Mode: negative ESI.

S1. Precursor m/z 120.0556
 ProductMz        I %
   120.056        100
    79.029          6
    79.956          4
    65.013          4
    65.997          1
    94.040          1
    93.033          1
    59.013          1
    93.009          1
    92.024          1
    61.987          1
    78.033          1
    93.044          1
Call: Losses from the precursor: C2H4 to 92.024. Low-mass fragments fit 93.044 C5H5N2-.

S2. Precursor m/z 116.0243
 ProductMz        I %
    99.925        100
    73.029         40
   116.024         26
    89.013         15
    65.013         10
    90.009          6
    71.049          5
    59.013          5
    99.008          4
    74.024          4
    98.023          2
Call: Losses from the precursor: HCN to 89.013.

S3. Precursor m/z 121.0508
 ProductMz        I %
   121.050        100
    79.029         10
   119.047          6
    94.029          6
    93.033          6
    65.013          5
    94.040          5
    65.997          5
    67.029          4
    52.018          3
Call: Ion formula probably C5H5N4-.
Peak assignments: 121.050: precursor; 94.040: C4H4N3- loss of HCN; 93.033: C4H3N3-•; 79.029: C4H3N2- loss of CH2N2; 67.029: C3H3N2- loss of C2H2N2; 65.013: C3HN2- loss of C2H4N2; 52.018: C3H2N- loss of C2H3N3

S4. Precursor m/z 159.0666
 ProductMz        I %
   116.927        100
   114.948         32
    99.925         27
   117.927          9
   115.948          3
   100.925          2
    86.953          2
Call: Likely inorganic or metal-containing ion.

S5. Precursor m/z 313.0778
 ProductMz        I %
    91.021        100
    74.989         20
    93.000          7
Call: Candidate ion formulas, none certain: C12H17N4O2S2-, score 0.18; C11H21O6S2-, score 0.08.

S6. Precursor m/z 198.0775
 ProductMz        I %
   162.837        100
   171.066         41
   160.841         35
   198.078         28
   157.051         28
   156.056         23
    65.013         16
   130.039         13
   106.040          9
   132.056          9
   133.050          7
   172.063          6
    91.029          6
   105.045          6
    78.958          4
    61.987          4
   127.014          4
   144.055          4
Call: Likely formula C10H9N5 ([M-H]-, ion C10H8N5-).

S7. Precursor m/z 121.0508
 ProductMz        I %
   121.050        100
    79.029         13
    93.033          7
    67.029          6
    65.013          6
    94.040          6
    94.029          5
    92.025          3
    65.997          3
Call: Ion formula probably C5H5N4-.
Peak assignments: 121.050: precursor; 94.040: C4H4N3- loss of HCN; 93.033: C4H3N3-•; 92.025: C4H2N3- loss of CH3N; 79.029: C4H3N2- loss of CH2N2; 67.029: C3H3N2- loss of C2H2N2; 65.013: C3HN2- loss of C2H4N2

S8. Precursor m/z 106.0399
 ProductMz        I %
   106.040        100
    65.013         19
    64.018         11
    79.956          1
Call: Likely formula C5H5N3 ([M-H]-, ion C5H4N3-). A better scan would help confirm this.
Peak assignments: 106.040: precursor; 65.013: C3HN2- loss of C2H3N; 64.018: C4H2N- loss of CH2N2

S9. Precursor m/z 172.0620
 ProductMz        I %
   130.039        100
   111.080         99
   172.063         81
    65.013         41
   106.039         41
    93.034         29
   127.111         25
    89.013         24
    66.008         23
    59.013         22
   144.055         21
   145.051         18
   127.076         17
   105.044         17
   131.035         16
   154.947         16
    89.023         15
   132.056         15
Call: Ion formula probably C8H6N5-. A better scan would help confirm this.

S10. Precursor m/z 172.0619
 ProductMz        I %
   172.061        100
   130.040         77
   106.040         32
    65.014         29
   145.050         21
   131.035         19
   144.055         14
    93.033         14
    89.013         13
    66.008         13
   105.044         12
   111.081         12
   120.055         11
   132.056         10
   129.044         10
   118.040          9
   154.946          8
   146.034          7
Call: Losses from the precursor: HCN to 145.050. Candidate ion formulas, none certain: C8H6N5-, score 0.79. The first would be C8H7N5 as [M-H]-. If C8H6N5-: assigned ions: 145.050 C7H5N4-, 132.056 C7H6N3-, 130.040 C7H4N3-, 118.040 C6H4N3-, 106.040 C5H4N3-, 105.044 C6H5N2-, 65.014 C3HN2-.

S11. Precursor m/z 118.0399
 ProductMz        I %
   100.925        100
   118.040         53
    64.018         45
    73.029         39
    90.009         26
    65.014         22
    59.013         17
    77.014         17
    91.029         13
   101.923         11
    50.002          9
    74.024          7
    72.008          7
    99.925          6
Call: Likely formula C6H5N3 ([M-H]-, ion C6H4N3-).

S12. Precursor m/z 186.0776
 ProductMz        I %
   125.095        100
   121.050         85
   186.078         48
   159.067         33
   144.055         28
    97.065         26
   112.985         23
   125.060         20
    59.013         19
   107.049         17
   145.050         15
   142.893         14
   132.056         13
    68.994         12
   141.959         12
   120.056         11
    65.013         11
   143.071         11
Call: Ion formula probably C9H8N5-. A better scan would help confirm this.

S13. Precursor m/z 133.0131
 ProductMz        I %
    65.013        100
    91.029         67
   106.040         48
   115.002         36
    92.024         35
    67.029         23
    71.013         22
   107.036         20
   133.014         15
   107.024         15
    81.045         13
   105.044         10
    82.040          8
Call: The ion is C4H5O5-.

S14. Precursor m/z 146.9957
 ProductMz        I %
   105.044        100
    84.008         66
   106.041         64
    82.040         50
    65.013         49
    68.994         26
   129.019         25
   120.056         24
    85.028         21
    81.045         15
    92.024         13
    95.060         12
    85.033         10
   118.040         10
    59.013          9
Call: Low-mass fragments fit 84.008 C3H2NO2-, 59.013 C2H3O2-.

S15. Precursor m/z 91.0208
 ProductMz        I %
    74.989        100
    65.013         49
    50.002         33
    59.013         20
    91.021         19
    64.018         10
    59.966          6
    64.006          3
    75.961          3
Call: Unassigned.

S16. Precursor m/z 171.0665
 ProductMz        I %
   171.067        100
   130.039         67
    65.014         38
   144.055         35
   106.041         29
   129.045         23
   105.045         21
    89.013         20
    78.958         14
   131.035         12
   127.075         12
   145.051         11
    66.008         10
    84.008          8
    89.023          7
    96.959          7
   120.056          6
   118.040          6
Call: Ion formula probably C9H7N4-. This spectrum alone may not be enough to confirm it.
Peak assignments: 171.067: precursor; 145.051: C7H5N4- loss of C2H2; 144.055: C8H6N3- loss of HCN; 130.039: C7H4N3- loss of C2H3N; 129.045: C8H5N2- loss of CH2N2; 118.040: C6H4N3- loss of C3H3N; 106.041: C5H4N3- loss of C4H3N; 105.045: C6H5N2- loss of C3H2N2; 65.014: C3HN2-
Ranked candidates for C9H8N4 [M-H]-: 2-(2-phenylhydrazinyl)propanedinitrile, N#CC(C#N)NNc1ccccc1 13%; CC(CC(C#N)C#N)C(C#N)C#N (in silico) 4%; 2-ethylpropane-1,1,3,3-tetracarbonitrile, CCC(C(C#N)C#N)C(C#N)C#N 4%; other 79%

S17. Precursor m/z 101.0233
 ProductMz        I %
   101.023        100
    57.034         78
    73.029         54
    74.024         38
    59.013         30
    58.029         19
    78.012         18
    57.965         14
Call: Ion formula probably C4H5O3-. This spectrum alone may not be enough to confirm it.
Peak assignments: 101.023: precursor; 73.029: C3H5O2- loss of CO; 59.013: C2H3O2- loss of C2H2O; 57.034: C3H5O- loss of CO2

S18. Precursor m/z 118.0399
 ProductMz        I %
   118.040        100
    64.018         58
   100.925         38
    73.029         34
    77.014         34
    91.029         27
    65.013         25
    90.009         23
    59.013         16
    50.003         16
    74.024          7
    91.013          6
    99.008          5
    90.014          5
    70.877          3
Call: Likely formula C6H5N3 ([M-H]-, ion C6H4N3-).
Peak assignments: 118.040: precursor; 91.029: C5H3N2- loss of HCN; 90.009: C4N3- loss of C2H4; 77.014: C4HN2- loss of C2H3N; 65.013: C3HN2- loss of C3H3N; 64.018: C4H2N- loss of C2H2N2; 50.003: C3N- loss of C3H4N2

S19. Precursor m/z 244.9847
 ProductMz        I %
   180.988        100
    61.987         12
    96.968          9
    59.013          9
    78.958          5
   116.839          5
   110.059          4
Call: Low-mass fragments fit 59.013 C2H3O2-. Candidate ion formulas, none certain: C8H6O7P-, score 0.32.

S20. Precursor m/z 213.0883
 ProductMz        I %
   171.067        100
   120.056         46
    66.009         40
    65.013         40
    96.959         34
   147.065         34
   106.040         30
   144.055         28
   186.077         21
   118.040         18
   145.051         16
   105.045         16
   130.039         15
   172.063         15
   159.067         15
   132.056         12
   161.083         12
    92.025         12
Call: Likely formula C10H10N6 ([M-H]-, ion C10H9N6-).
Peak assignments: 186.077: C9H8N5- loss of HCN; 171.067: C9H7N4- loss of CH2N2; 159.067: C8H7N4- loss of C2H2N2; 147.065: C7H7N4- loss of C3H2N2; 145.051: C7H5N4- loss of C3H4N2; 144.055: C8H6N3- loss of C2H3N3; 132.056: C7H6N3- loss of C3H3N3; 130.039: C7H4N3- loss of C3H5N3; 120.056: C6H6N3- loss of C4H3N3; 118.040: C6H4N3- loss of C4H5N3; 106.040: C5H4N3-; 105.045: C6H5N2-; 92.025: C4H2N3-; 65.013: C3HN2-

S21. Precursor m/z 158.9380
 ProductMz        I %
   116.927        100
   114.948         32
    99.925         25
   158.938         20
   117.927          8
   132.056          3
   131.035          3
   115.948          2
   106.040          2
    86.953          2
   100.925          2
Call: Likely inorganic or metal-containing ion.

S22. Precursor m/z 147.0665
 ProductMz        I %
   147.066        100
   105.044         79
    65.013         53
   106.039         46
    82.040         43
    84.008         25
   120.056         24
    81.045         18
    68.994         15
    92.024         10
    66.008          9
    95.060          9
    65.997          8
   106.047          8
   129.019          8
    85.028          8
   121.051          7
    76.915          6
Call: Losses from the precursor: HCN to 120.056. Candidate ion formulas, none certain: C7H7N4-, score 0.87. The first would be C7H8N4 as [M-H]-. If C7H7N4-: fragment formulas: 121.051 C5H5N4-, 120.056 C6H6N3-, 106.039 C5H4N3-, 105.044 C6H5N2-, 92.024 C4H2N3-, 82.040 C3H4N3-, 81.045 C4H5N2-, 65.013 C3HN2-.

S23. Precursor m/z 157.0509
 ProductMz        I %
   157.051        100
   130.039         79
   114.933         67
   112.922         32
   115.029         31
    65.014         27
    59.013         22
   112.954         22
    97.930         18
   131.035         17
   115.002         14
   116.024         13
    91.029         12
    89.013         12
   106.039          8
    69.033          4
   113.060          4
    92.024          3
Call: Likely formula C8H6N4 ([M-H]-, ion C8H5N4-).
Peak assignments: 157.051: precursor; 130.039: C7H4N3- loss of HCN; 92.024: C4H2N3- loss of C4H3N; 91.029: C5H3N2- loss of C3H2N2; 65.014: C3HN2- loss of C5H4N2

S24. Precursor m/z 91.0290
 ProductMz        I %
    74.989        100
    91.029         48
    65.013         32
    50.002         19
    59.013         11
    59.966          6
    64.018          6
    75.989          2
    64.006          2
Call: Low-mass fragments fit 64.018 C4H2N-.

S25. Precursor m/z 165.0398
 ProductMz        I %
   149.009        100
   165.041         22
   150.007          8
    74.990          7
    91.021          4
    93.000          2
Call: Candidate ion formulas, none certain: C6H13OS2-, score 0.44.

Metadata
Study organism: Rattus norvegicus
Instrument: Thermo Q Exactive HF-X Orbitrap
Method: negative ion mode, reversed phase HSS T3
Sample metadata: chromatography: Reversed phase; ACQUITY UPLC HSS T3 (100 x 2.1mm,1.8um); material: Rat H9C2 cell line
Project: The metabolic effects of succinylation and desuccinylation of HADHB at lysine 292
